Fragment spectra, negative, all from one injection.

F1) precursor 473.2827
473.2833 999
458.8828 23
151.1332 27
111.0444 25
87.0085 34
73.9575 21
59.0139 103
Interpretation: Not annotated. Retention 3.6 min. CE 30.

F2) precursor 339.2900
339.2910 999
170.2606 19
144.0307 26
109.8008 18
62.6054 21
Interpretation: Ion formula C21H39O3-; adduct and structure open. A better scan would help confirm this. Retention 3.6 min. CE 30.

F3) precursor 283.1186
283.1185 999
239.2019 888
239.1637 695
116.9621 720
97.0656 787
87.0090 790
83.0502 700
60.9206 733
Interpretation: Tentative composition C14H19O6-. A better scan would help confirm this. The spectrum may be mixed. Retention 3.6 min. CE 30.

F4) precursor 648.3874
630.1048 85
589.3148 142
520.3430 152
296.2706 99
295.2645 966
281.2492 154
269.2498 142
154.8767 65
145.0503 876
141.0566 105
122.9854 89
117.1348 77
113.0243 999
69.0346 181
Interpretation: A weak lead: PC 24:2;O2, C32H60NO10P, [M-H]-. Retention 3.6 min. CE 30.
Peaks:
  69.0346 C4H5O-
  113.0243 C5H5O3-
  122.9854 C2H4O4P-
  141.0566 C7H9O3-
  145.0503 C6H9O4-
  281.2492 C18H33O2-
  295.2645 C19H35O2-
  589.3148 C29H50O10P- (loss of C3H9N)

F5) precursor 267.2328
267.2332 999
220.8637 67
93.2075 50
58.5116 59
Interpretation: Tentative composition C17H31O2-. A better scan would help confirm this. Retention 3.6 min. CE 30.

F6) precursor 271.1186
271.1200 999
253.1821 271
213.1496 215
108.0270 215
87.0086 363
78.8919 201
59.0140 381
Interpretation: Ion formula C13H19O6-; adduct and structure open. A better scan would help confirm this. Retention 3.6 min. CE 30.

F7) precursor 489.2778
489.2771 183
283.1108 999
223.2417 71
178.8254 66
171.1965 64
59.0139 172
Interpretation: Ion C28H42O5P-, likely [M-H]- of C28H43O5P; structure open. A better scan would help confirm this. Retention 3.6 min. CE 30.
Peaks:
  59.0139 C2H3O2-
  283.1108 C14H20O4P-
  489.2771 precursor

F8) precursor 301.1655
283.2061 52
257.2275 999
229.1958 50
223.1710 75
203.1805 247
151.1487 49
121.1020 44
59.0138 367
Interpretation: Ion formula C15H25O6-; adduct and structure open. A better scan would help confirm this. The spectrum may be mixed. Retention 3.6 min. CE 30.

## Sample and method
Organism or sample type: Caenorhabditis elegans
Mass spectrometer: Thermo Orbitrap ID-X Tribrid
Sample metadata: material: whole worms (day 1 adults); medium: NGM plates with OP50, 51 mM NaCl; time: day 1 adult; genotype: osm-8(dr170) mutant; method: negative mode lipidomics, C18; sample source: C.Elegans tissue
Title: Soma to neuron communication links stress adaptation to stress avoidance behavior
